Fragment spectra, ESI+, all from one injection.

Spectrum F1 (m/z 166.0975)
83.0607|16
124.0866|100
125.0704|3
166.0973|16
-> Small ions: 124.0866 C6H10N3+, 83.0607 C4H7N2+. Retention 24 s.

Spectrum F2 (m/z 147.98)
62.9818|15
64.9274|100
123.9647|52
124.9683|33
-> Likely inorganic or metal-containing ion. (p = 0.80). Retention 25 s.

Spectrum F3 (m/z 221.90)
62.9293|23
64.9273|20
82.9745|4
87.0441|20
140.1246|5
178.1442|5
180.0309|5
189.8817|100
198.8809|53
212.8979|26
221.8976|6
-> Likely inorganic or metal-containing ion. (p = 0.80). Retention 27 s.

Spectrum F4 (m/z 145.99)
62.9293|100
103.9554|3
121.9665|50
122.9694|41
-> Likely inorganic or metal-containing ion. (p = 0.80). Retention 30 s.

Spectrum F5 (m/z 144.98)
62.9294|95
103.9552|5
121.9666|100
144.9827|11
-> Likely inorganic or metal-containing ion. (p = 0.80). Retention 31 s.

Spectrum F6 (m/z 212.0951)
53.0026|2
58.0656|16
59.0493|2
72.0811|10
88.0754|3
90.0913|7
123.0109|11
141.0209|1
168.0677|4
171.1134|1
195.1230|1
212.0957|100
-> Small ions: 90.0913 C4H12NO+, 88.0754 C4H10NO+, 72.0811 C4H10N+, 59.0493 C3H7O+, 58.0656 C3H8N+. Retention 32 s.

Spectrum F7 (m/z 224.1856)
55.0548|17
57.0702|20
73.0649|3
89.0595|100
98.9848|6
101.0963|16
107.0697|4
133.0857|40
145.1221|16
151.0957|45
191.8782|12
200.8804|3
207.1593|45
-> Not annotated. Retention 32 s.

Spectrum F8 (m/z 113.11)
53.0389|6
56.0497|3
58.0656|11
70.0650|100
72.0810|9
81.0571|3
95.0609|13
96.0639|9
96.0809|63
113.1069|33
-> Unknown. Retention 33 s.

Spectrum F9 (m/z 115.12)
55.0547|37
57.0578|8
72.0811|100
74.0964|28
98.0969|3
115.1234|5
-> Unassigned. Retention 33 s.

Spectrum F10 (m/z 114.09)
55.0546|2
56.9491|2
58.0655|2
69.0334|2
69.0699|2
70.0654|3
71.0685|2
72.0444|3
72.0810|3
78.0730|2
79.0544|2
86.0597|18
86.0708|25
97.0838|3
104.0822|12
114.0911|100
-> Small ions: 86.0708 C3H8N3+, 86.0597 C4H8NO+, 72.0810 C4H10N+, 72.0444 C3H6NO+, 70.0654 C4H8N+, 69.0699 C5H9+, 69.0334 C4H5O+, 58.0655 C3H8N+, 55.0546 C4H7+. Retention 35 s.

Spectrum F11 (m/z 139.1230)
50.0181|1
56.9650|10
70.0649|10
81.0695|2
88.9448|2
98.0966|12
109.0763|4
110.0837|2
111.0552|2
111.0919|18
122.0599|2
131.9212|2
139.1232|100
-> The ion at 70.0649 would be the monomer if this is a proton-bound dimer. Small ions: 111.0919 C6H11N2+, 109.0763 C6H9N2+, 98.0966 C6H12N+, 81.0695 C6H9+, 70.0649 C4H8N+. Commonly read as 70.0649 (proline immonium), though other structures fit. Retention 36 s.

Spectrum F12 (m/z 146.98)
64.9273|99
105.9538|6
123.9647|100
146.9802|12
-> Likely inorganic or metal-containing ion. (p = 0.80). Retention 38 s.

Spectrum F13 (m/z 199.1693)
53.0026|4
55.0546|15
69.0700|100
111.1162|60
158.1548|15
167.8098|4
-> Small ions: 111.1162 C8H15+, 69.0700 C5H9+, 55.0546 C4H7+. Retention 38 s.

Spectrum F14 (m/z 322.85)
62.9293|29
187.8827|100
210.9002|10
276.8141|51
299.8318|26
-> Likely inorganic or metal-containing ion. (p = 0.80). Retention 38 s.

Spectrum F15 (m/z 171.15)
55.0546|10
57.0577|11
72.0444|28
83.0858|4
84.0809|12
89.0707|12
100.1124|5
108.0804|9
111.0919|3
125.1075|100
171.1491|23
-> Small ions: 125.1075 C7H13N2+, 89.0707 C3H9N2O+, 84.0809 C5H10N+, 72.0444 C3H6NO+, 55.0546 C4H7+. Retention 40 s.

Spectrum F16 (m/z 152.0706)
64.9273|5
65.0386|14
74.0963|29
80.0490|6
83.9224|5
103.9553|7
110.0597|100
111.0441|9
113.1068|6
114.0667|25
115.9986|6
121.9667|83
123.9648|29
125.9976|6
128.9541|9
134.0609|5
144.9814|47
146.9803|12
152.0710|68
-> Small ions: 111.0441 C6H7O2+, 80.0490 C5H6N+, 74.0963 C4H12N+, 65.0386 C5H5+. Retention 41 s.

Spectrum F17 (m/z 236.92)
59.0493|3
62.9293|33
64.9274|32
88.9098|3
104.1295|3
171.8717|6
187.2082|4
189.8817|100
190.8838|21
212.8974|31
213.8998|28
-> Likely inorganic or metal-containing ion. (p = 0.80). Retention 41 s.

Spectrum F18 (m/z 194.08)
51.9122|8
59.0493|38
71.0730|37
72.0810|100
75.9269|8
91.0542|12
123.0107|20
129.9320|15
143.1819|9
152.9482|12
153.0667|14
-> Small ions: 91.0542 C7H7+, 72.0810 C4H10N+, 59.0493 C3H7O+. Retention 42 s.

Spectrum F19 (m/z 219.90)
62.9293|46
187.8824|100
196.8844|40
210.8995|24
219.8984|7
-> Likely inorganic or metal-containing ion. (p = 0.80). Retention 43 s.

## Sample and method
Source: Homo sapiens
Acquired on: Q Exactive
Run details: smoking: NonSmoker; clinical group: resistant hypertension patients; material: urine; method: pHILIC, Q Exactive, positive mode MS/MS; extract: chloroform/methanol/water (1:3:1)
Data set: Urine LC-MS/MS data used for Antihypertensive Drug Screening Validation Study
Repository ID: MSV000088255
